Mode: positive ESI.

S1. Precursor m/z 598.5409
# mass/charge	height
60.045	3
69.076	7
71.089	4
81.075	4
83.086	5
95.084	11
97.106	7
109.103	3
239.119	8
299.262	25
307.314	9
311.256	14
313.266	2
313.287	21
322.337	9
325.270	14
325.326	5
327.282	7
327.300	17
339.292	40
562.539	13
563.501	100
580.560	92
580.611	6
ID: Ion formula C36H72NO5+; adduct and structure open. Class: Glycerolipids. A better scan would help confirm this. Retention time: 11.7 min.
Annotated peaks: 83.086 C6H11+; 95.084 C7H11+; 311.256 C19H35O3+; 313.287 C23H37+; 339.292 C21H39O3+; 563.501 C36H67O4+ (loss of H2O + NH3)

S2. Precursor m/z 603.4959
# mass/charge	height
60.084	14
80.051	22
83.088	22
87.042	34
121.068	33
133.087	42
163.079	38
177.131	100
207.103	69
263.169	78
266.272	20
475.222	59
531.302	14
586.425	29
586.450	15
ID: Ion formula C36H68NaO5+; adduct and structure open. Another ion of the same compound would help confirm this. Retention time: 11.7 min.

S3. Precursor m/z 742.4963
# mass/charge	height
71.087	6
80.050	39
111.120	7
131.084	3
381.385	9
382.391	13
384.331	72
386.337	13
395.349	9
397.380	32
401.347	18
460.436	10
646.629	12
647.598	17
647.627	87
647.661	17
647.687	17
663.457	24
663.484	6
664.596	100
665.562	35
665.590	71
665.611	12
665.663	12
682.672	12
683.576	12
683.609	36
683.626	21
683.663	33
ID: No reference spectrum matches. Formula: undetermined. Fragments with one fitting formula: 80.050 C5H6N+, 71.087 C5H11+. Retention time: 11.7 min.

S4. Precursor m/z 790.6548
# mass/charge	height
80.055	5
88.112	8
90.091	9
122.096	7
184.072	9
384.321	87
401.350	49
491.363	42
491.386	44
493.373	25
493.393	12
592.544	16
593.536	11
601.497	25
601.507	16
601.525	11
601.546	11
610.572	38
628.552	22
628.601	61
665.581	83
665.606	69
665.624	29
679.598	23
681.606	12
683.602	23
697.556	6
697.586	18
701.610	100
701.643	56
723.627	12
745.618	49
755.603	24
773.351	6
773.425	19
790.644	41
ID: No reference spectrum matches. Formula: undetermined. Neutral losses: C6H10O5 to 628.601. Fragments with one fitting formula: 90.091 C4H12NO+, 88.112 C5H14N+. Retention time: 11.7 min.

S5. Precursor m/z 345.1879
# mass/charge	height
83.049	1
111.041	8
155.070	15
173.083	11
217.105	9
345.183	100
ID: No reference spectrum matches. Formula: undetermined. Retention time: 11.7 min.

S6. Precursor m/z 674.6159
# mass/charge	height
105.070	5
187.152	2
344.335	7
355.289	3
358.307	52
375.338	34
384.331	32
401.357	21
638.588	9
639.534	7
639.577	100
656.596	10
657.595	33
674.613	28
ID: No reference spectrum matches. Formula: undetermined. Neutral losses: NH3 to 657.595, H2O + NH3 to 639.577. Retention time: 11.9 min.

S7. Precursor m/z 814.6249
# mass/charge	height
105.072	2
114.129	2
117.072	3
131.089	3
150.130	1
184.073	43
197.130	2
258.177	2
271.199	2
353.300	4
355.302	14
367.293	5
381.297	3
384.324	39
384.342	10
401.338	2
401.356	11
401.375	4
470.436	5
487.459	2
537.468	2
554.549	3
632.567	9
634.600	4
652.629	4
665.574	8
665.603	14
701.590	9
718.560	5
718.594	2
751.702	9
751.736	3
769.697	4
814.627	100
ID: Likely the lipid PC 38:2 (C46H88NO8P, [M+H]+). A better scan would help confirm this. Retention time: 12.0 min.
Annotated peaks: 114.129 C7H16N+; 184.073 C5H15NO4P+; 197.130 C8H22O3P+; 355.302 C25H39O+; 381.297 C23H41O4+; 384.324 C26H42NO+; 401.375 C28H49O+; 470.436 C32H56NO+; 554.549 C35H72NO3+; 814.627 C46H89NO8P+ (precursor)

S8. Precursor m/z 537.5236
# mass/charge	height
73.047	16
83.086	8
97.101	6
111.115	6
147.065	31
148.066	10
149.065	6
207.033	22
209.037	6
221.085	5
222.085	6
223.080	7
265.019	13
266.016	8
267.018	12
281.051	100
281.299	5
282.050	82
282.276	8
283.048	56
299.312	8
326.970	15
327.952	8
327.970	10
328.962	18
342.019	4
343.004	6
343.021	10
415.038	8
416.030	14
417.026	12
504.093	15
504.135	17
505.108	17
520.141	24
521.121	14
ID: Ion formula probably C35H69O3+. Another ion of the same compound would help confirm this. Some main peaks are unassigned, so the spectrum may be mixed. Retention time: 12.0 min.

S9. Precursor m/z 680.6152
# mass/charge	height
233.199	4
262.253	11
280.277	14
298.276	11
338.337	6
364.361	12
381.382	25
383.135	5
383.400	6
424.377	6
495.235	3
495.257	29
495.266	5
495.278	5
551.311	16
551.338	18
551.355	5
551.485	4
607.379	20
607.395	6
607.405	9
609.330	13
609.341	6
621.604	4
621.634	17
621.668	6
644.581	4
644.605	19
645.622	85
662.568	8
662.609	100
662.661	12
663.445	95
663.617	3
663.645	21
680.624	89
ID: Ion formula probably C42H82NO5+. Retention time: 12.0 min.

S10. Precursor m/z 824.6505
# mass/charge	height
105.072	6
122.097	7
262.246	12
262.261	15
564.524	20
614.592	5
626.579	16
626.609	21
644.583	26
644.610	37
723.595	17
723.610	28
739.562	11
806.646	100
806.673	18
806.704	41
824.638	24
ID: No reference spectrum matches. Formula: undetermined. Neutral losses: H2O to 806.646, C6H12O6 to 644.583. Fragments with one fitting formula: 122.097 C8H12N+. Retention time: 12.0 min.

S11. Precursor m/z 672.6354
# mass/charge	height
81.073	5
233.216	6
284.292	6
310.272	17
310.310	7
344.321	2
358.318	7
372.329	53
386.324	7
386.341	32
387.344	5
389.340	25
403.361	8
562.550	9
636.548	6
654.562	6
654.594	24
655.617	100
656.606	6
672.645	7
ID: Likely inorganic or metal-containing ion. A better scan would help confirm this. Retention time: 12.1 min.

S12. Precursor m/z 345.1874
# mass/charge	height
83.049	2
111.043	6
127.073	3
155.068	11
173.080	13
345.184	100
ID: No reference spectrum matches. Tentative formulas, best first: C15H30NaO7+, score 0.11. Retention time: 12.2 min.

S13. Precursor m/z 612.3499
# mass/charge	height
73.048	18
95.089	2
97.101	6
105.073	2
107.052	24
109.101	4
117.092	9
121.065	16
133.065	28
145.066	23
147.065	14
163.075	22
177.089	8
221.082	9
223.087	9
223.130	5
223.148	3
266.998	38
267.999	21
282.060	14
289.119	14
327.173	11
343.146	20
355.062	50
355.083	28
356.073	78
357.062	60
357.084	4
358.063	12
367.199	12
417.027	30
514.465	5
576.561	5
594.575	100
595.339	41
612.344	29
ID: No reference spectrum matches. Formula: undetermined. Fragments with one fitting formula: 117.092 C6H13O2+, 97.101 C7H13+. Retention time: 12.2 min.

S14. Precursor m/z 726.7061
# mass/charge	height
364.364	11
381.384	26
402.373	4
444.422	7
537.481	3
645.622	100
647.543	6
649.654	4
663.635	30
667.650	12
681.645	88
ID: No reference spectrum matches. Tentative formulas, best first: C49H92NO2+, score 0.21. Neutral losses: C2H7N to 681.645. Retention time: 12.2 min.

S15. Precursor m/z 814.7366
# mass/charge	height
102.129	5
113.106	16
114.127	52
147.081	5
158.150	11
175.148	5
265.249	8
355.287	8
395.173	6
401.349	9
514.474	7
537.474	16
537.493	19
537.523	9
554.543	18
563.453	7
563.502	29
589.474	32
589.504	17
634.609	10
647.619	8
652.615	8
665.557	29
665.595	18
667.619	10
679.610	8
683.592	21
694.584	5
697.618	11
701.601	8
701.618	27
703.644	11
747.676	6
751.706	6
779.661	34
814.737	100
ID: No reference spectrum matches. Formula: undetermined. Fragments with one fitting formula: 114.127 C7H16N+, 113.106 C6H13N2+, 102.129 C6H16N+. Retention time: 12.2 min.

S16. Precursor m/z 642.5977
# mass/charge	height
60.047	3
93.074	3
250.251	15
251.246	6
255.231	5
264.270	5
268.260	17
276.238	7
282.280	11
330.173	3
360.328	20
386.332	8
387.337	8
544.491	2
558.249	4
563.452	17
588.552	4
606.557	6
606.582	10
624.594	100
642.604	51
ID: Likely the lipid Cer 39:0;O4 (C39H79NO5, [M+H]+). Retention time: 12.3 min.
Annotated peaks: 250.251 C17H32N+; 255.231 C16H31O2+; 264.270 C18H34N+; 282.280 C18H36NO+; 606.582 C39H76NO3+ (loss of 2 H2O); 624.594 C39H78NO4+ (loss of H2O); 642.604 C39H80NO5+ (precursor)

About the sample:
Source given for the study: unidentified soil organisms
MS platform: TripleTOF 5600
Method: positive mode, TripleTOF 5600
Material: soil
Data set: Nitrogen deposition soil samples
